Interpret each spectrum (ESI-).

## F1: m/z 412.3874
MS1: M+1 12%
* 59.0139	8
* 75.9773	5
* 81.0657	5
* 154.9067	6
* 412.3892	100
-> Best ion formula, uncertain: C26H51O3-. The selected precursor is its M+1 isotope peak. tR 6.5 min. Collision energy 30.

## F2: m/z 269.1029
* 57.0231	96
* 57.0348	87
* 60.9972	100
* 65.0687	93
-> Composition C13H17O6-; not identified further. A better scan would help confirm this. The spectrum may be mixed. tR 6.5 min. Collision energy 30.

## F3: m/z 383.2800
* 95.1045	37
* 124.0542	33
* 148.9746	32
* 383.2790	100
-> Best ion formula, uncertain: C22H39O5-. A better scan would help confirm this. The spectrum may be mixed. tR 6.5 min. Collision energy 30.

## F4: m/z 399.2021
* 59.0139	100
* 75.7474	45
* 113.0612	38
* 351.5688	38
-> Composition C20H31O8-; not identified further. Estimated probability 0.97. The spectrum may be mixed. tR 6.5 min. Collision energy 30.
Peak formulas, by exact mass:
- 113.0612 C6H9O2-
- 59.0139 C2H3O2-

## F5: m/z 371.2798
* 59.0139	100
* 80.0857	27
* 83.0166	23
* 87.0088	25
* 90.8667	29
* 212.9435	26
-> Best ion formula, uncertain: C21H39O5-. Estimated probability 0.65. The spectrum may be mixed. tR 6.5 min. Collision energy 30.
Peak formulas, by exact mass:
- 87.0088 C3H3O3-
- 59.0139 C2H3O2-

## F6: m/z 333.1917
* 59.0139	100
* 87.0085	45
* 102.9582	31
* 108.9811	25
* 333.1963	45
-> Best ion formula, uncertain: C16H29O7-. Estimated probability 0.90. The spectrum may be mixed. tR 6.5 min. Collision energy 30.
Peak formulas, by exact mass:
- 87.0085 C3H3O3-
- 59.0139 C2H3O2-

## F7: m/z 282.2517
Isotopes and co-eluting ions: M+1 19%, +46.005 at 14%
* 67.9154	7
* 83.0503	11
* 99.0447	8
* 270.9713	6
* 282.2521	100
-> Composition C18H33O2-; not identified further. The selected precursor is its M+1 isotope peak. Estimated probability 0.98. tR 6.6 min. Collision energy 30.

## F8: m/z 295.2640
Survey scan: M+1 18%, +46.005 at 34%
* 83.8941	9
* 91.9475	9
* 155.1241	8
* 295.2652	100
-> Best ion formula, uncertain: C19H35O2-. Another ion of the same compound would help confirm this. tR 6.6 min. Collision energy 30.

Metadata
Organism: Caenorhabditis elegans
Acquired on: Thermo Orbitrap ID-X Tribrid
Medium: NGM plates with OP50, 51 mM NaCl
Time: day 1 adult
Method: negative mode lipidomics, C18
Genotype: wild type
Material: whole worms (day 1 adults)
This injection: sample source: C.Elegans tissue
Dataset: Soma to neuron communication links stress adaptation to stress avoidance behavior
